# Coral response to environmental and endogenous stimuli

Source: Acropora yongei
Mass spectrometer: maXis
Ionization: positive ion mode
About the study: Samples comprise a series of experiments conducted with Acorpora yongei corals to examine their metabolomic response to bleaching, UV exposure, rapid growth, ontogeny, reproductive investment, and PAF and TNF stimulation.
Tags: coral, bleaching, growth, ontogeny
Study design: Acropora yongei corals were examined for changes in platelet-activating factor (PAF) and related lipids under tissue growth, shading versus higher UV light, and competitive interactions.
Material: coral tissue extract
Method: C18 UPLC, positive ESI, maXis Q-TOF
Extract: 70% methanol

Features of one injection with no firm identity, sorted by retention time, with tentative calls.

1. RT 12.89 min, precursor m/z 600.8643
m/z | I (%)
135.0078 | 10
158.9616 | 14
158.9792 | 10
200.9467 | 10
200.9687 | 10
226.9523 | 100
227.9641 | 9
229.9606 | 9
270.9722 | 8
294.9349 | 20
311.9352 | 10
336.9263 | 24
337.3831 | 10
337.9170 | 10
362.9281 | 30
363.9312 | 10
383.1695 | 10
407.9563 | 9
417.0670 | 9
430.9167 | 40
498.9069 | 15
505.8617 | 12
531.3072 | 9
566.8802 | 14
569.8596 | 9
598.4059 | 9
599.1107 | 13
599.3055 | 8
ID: Reads as inorganic or metal-containing ion. A better scan would help confirm this.

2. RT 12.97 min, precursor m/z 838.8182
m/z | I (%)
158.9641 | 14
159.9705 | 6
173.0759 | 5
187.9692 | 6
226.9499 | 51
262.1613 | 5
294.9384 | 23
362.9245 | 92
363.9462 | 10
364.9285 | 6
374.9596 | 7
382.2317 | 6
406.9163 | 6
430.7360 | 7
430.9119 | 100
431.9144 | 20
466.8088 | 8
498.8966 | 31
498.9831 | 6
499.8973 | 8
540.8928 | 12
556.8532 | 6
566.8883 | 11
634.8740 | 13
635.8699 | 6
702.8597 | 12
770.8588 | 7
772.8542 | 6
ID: Likely salt cluster ion: C9H11N2O25Na11K+. A better scan would help confirm this.

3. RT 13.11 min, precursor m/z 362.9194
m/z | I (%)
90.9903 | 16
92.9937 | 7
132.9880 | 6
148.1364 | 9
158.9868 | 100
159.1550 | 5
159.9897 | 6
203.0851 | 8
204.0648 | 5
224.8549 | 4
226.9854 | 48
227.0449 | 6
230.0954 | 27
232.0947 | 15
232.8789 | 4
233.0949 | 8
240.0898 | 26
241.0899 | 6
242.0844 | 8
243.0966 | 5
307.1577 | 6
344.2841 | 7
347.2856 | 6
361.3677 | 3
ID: Reads as inorganic or metal-containing ion. A better scan would help confirm this.

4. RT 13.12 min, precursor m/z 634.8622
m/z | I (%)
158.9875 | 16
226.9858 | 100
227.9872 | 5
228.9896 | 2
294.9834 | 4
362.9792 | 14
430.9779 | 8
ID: Reads as inorganic or metal-containing ion.

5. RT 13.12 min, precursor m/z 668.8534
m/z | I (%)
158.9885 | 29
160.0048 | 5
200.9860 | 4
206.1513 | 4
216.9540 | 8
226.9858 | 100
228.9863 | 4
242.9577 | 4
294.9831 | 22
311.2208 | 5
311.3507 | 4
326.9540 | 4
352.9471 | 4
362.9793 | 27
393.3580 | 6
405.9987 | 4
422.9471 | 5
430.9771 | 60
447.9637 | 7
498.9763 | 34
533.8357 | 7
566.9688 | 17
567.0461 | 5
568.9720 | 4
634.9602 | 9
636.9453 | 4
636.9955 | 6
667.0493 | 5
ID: Reads as inorganic or metal-containing ion. A better scan would help confirm this.

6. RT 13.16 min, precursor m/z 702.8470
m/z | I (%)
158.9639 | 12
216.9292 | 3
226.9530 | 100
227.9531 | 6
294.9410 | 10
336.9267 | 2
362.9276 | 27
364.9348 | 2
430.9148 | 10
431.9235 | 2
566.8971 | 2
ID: Likely salt cluster ion: C7H9N2O21Na9K+.
